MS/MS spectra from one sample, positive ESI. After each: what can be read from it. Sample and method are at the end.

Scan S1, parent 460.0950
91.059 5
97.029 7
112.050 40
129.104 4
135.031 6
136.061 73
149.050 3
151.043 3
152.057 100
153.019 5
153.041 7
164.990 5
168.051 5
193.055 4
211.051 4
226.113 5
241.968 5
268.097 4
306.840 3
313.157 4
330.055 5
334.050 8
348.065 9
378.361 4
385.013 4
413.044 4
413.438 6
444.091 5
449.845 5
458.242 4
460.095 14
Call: No confident formula. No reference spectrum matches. Elutes at 1.3 min.

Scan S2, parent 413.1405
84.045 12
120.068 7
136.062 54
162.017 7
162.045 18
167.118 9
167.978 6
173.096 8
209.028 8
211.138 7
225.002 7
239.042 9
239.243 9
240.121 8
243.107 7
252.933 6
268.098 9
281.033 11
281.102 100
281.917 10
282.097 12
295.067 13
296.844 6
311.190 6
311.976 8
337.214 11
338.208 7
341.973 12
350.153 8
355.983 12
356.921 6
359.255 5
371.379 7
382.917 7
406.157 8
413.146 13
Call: Fragment formulas: 295.067 C11H11N4O6+, 239.042 C8H7N4O5+, 136.062 C5H6N5+, 84.045 C4H6NO+. [M+H]+ of C15H20N6O8; best candidate, uncertain: N6-Threonylcarbamoyladenosine, CC(O)C(NC(=O)Nc1ncnc2c1ncn2C1OC(CO)C(O)C1O)C(=O)O. Class: Purine nucleosides. Elutes at 1.6 min.
Ranked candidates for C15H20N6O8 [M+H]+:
  0.51 N6-Threonylcarbamoyladenosine, CC(O)C(NC(=O)Nc1ncnc2c1ncn2C1OC(CO)C(O)C1O)C(=O)O
  0.06 CC(O)C(NC(=O)Nc1ncnc2c1ncn2C1(O)COC(CO)C1O)C(=O)O
  0.06 CC(O)C(NC(=O)Nc1ncnc2c1ncn2C1(CO)OCC(O)C1O)C(=O)O
  0.37 something else

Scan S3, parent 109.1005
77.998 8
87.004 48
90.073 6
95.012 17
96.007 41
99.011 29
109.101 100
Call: No confident formula. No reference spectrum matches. Elutes at 2.4 min.

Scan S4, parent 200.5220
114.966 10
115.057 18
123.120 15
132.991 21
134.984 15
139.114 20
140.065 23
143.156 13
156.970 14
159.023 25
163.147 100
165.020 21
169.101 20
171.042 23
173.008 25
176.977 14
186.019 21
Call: No confident formula. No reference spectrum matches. Elutes at 3.6 min.

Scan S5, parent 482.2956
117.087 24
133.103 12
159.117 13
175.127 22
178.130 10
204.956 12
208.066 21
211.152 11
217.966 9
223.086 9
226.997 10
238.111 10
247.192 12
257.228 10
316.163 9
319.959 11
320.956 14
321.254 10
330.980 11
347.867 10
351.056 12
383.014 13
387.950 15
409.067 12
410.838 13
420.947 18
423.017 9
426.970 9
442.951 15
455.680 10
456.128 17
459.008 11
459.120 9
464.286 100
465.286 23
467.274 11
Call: Neutral losses: H2O to 464.286. Ranked ion formulas (unconfirmed): C22H44NO10+, score 0.23. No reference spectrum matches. Elutes at 4.9 min.

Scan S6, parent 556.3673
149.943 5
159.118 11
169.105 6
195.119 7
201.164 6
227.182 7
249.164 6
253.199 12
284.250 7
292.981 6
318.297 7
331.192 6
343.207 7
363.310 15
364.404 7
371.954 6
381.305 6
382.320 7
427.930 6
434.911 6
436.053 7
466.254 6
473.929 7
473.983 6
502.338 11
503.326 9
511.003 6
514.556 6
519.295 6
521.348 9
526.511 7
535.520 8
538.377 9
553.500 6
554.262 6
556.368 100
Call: Ion formula probably C30H54NO6S+. A better scan would help confirm this. Elutes at 4.9 min.

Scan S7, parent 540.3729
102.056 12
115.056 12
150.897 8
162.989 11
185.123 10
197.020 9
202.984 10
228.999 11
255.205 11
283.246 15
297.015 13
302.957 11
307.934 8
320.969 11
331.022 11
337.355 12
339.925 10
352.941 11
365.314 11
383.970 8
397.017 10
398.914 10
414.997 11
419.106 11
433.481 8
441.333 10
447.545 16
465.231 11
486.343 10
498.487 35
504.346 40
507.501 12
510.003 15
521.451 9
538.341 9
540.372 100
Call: Ion formula probably C30H54NO5S+. A better scan would help confirm this. Elutes at 5.6 min.

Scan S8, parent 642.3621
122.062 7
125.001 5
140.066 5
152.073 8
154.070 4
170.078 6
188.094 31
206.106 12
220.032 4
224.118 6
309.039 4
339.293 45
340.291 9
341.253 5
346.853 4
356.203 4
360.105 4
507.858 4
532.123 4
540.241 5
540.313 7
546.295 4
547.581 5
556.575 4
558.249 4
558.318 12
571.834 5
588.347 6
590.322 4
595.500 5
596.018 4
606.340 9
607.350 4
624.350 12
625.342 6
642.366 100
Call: Neutral losses: H2O to 624.350, 2 H2O to 606.340. No confident formula. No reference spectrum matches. Elutes at 7.2 min.

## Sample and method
Organism or sample type: Mus musculus
Mass spectrometer: maXis
Study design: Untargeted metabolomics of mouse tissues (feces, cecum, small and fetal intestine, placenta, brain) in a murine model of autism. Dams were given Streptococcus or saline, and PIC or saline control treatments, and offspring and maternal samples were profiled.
This injection: material: fetal intestine
Data set: CalTech murine model autism study
MassIVE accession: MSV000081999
